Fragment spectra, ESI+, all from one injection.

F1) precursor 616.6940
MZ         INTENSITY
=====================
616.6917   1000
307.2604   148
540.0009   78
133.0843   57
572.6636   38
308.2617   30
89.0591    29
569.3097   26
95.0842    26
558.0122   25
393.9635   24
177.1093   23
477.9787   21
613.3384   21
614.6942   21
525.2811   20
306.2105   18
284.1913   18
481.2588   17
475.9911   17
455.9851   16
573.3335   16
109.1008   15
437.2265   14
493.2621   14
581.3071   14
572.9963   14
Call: Low-mass fragments fit 109.1008 C8H13+, 89.0591 C4H9O2+. Often a marker: 89.0591 (polyethylene glycol unit); isomers are possible. Elutes at 6.6 min.

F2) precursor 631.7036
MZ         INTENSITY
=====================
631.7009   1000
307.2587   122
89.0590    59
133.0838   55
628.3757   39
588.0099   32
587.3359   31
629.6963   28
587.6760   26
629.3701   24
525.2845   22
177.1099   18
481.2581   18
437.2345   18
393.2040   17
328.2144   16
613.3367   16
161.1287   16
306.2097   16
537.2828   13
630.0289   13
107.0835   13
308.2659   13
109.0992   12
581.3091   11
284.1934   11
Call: Low-mass fragments fit 161.1287 C7H17N2O2+, 89.0590 C4H9O2+. Often a marker: 89.0590 (polyethylene glycol unit); isomers are possible. Elutes at 6.6 min.

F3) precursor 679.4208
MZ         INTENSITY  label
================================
679.4215   1000       C42H55N4O4+ (precursor)
405.2193   370
258.1856   353        C17H24NO+
137.1327   329        C10H17+
154.1585   293        C10H20N+
558.3699   245
422.2433   228        C25H32N3O3+
105.0329   218        C7H5O+
307.2631   181        C20H35O2+
300.2059   160        C18H26N3O+
122.0593   123        C7H8NO+
133.0862   94
89.0594    91
284.1639   90         C18H22NO2+
301.1890   88
404.2360   88         C30H30N+
134.0594   84         C8H8NO+
406.2199   80
559.3702   73
259.1895   71
454.3455   67         C33H44N+
557.3876   67         C40H49N2+
95.0841    62
656.0540   62
423.2440   60
308.2654   58
148.0395   52         C8H6NO2+
81.0711    51
Call: C42H55N4O4+; most likely C42H54N4O4 as [M+H]+. No structure assigned. Elutes at 6.4 min.

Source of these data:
Source given for the study: Marine Sediment
Instrument: impact
Sample metadata: extract: 50% methanol; method: C18 RP-UHPLC, positive mode, Bruker maXis Impact; material: marine reef sediment
Title: SEED Sediment Samples Dec 2018
MassIVE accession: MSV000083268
